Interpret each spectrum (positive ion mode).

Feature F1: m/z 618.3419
strong (>30%): 184.073 [C5H15NO4P+] 431.244
medium (5-30%): 432.237 [C17H39NO9P+] 488.989 187.140 403.289 434.800 120.078 143.095 157.096
Result: Ion formula probably C30H53NO10P+. (p = 0.57). It comes off at 4.9 min.

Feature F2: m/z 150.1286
strong (>30%): 135.104 134.096 [C9H12N+ loss of CH4]
medium (5-30%): 150.126 [C10H16N+ (precursor)] 120.080 [C8H10N+ loss of C2H6] 136.107
weak (<5%): 137.109
Result: Ion formula C10H16N+; adduct and structure open. Class: Pyridines and derivatives. A better scan would help confirm this. (p = 0.93). It comes off at 6.0 min.

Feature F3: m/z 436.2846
strong (>30%): 264.267 [C18H34N+] 265.269 282.278 [C18H36NO+]
medium (5-30%): 283.286 418.263 96.078 362.245 [C18H37NO4P+ loss of C3H6O2] 326.132 296.158 250.034
Result: Ion formula probably C21H43NO6P+. A better scan would help confirm this. (p = 0.81). It comes off at 6.0 min.

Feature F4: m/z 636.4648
strong (>30%): 184.072 [C5H15NO4P+] 347.198
medium (5-30%): 633.405 150.126 [C10H16N+] 353.212 [C16H34O6P+] 280.936 188.113 357.241 [C16H38O6P+] 606.705 341.161
Result: A weak lead: PC 25:0, C33H66NO8P, [M+H]+. (p = 0.63). It comes off at 7.5 min.

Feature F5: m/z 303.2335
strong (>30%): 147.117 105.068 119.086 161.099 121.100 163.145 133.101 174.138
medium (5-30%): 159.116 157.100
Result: Ion formula C20H31O2+; adduct and structure open. Much of the strong signal is not assigned to this ion. It comes off at 7.5 min.

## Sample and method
Sample origin: Acropora yongei
Instrument: maXis
Preparation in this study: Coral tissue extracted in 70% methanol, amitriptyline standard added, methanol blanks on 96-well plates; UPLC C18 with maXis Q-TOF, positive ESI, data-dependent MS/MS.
This injection: material: coral tissue extract; extract: 70% methanol; method: C18 UPLC, positive ESI, maXis Q-TOF
Title: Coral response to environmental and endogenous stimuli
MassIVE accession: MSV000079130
